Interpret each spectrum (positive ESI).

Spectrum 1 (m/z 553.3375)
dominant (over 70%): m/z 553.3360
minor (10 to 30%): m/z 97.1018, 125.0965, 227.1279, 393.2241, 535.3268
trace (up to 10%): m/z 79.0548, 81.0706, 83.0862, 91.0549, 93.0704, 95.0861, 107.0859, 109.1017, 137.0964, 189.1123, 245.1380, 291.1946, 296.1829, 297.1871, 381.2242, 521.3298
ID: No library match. No formula scored well. Neutral losses: H2O to 535.3268. Fragments with one fitting formula: 137.0964 C9H13O+, 125.0965 C8H13O+, 109.1017 C8H13+, 107.0859 C8H11+, 97.1018 C7H13+, 95.0861 C7H11+, 93.0704 C7H9+, 91.0549 C7H7+, 83.0862 C6H11+, 81.0706 C6H9+, 79.0548 C6H7+. Often a marker: 91.0549 (benzyl or tropylium); isomers are possible. RT = 8.7 min

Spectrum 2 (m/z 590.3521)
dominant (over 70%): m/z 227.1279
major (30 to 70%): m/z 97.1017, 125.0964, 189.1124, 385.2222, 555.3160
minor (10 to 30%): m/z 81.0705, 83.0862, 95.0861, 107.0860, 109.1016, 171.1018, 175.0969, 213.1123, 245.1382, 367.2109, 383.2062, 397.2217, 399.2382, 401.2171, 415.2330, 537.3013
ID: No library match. Candidate ion formulas, none certain: C29H52NO11+ (92% of fragment height). Neutral losses: H2O + NH3 to 555.3160. Fragments with one fitting formula: 171.1018 C9H15O3+, 125.0964 C8H13O+, 109.1016 C8H13+, 107.0860 C8H11+, 97.1017 C7H13+, 95.0861 C7H11+, 83.0862 C6H11+, 81.0705 C6H9+. RT = 8.7 min

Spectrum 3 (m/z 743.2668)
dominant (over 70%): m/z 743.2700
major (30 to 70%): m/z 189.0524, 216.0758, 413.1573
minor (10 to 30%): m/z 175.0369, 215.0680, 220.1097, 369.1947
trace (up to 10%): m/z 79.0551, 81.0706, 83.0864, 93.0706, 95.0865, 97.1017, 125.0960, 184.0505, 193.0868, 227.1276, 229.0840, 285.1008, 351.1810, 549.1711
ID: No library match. No formula scored well. Fragments with one fitting formula: 125.0960 C8H13O+, 97.1017 C7H13+, 93.0706 C7H9+, 81.0706 C6H9+. RT = 8.7 min

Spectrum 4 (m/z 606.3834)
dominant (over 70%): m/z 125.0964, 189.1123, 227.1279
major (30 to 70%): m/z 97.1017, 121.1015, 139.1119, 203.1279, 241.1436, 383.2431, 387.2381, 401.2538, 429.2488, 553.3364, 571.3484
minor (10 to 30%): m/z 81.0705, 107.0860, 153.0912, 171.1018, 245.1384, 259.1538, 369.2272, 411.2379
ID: Tentative composition C30H56NO11+. RT = 8.6 min.
Peak assignments: m/z 571.3484 C30H51O10+ loss of H2O + NH3; m/z 553.3364 C30H49O9+ loss of 2 H2O + NH3; m/z 429.2488 C22H37O8+ loss of C8H19NO3; m/z 401.2538 C21H37O7+; m/z 387.2381 C20H35O7+; m/z 383.2431 C21H35O6+; m/z 369.2272 C20H33O6+; m/z 259.1538 C13H23O5+; m/z 245.1384 C12H21O5+; m/z 241.1436 C13H21O4+; m/z 227.1279 C12H19O4+; m/z 203.1279 C10H19O4+; m/z 189.1123 C9H17O4+; m/z 171.1018 C9H15O3+; m/z 153.0912 C9H13O2+; m/z 139.1119 C9H15O+; m/z 125.0964 C8H13O+; m/z 121.1015 C9H13+; m/z 107.0860 C8H11+; m/z 97.1017 C7H13+; m/z 81.0705 C6H9+

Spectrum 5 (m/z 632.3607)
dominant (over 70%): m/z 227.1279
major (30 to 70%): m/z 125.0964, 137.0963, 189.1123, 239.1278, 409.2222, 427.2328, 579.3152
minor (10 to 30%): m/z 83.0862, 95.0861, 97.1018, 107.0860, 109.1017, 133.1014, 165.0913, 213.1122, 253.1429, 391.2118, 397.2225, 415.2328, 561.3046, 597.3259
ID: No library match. No formula scored well. Neutral losses: H2O + NH3 to 597.3259. Fragments with one fitting formula: 137.0963 C9H13O+, 133.1014 C10H13+, 125.0964 C8H13O+, 109.1017 C8H13+, 107.0860 C8H11+, 97.1018 C7H13+, 95.0861 C7H11+, 83.0862 C6H11+. RT = 8.7 min

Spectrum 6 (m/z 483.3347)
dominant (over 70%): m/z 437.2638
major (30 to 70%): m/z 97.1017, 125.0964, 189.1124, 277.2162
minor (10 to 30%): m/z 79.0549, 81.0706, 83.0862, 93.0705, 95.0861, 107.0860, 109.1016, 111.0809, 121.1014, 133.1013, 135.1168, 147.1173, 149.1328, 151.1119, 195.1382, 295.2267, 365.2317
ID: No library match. No formula scored well. Fragments with one fitting formula: 151.1119 C10H15O+, 149.1328 C11H17+, 147.1173 C11H15+, 135.1168 C10H15+, 133.1013 C10H13+, 125.0964 C8H13O+, 121.1014 C9H13+, 111.0809 C7H11O+, 109.1016 C8H13+, 107.0860 C8H11+, 97.1017 C7H13+, 95.0861 C7H11+, 93.0705 C7H9+, 83.0862 C6H11+, 81.0706 C6H9+, 79.0549 C6H7+. RT = 8.7 min

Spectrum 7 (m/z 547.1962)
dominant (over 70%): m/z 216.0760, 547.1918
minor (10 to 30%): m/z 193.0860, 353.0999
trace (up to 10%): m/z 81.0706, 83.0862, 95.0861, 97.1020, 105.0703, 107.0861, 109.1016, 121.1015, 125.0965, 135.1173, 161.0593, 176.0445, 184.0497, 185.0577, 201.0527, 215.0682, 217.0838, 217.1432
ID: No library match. No formula scored well. Fragments with one fitting formula: 105.0703 C8H9+, 95.0861 C7H11+, 81.0706 C6H9+. RT = 8.6 min

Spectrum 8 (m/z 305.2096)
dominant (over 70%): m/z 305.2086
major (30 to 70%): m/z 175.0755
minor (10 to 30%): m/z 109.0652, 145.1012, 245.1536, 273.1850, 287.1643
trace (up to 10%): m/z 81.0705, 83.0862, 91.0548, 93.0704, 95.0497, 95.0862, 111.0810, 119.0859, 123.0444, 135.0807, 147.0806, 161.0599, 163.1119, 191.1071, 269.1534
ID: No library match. No formula scored well. Neutral losses: CH4O to 273.1850. Fragments with one fitting formula: 163.1119 C11H15O+, 145.1012 C11H13+, 135.0807 C9H11O+, 123.0444 C7H7O2+, 119.0859 C9H11+, 111.0810 C7H11O+, 109.0652 C7H9O+, 95.0862 C7H11+, 95.0497 C6H7O+, 93.0704 C7H9+, 91.0548 C7H7+, 83.0862 C6H11+, 81.0705 C6H9+. RT = 8.6 min

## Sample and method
Source: Mus musculus
Instrument: Q Exactive
Study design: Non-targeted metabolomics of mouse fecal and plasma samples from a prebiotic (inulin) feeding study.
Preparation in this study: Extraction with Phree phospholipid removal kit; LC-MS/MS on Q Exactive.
Extract: Phree phospholipid removal kit
Treatment: inulin prebiotic
Title: Plasma and Fecal Samples
Keywords: metabolomics, plasma
Accession: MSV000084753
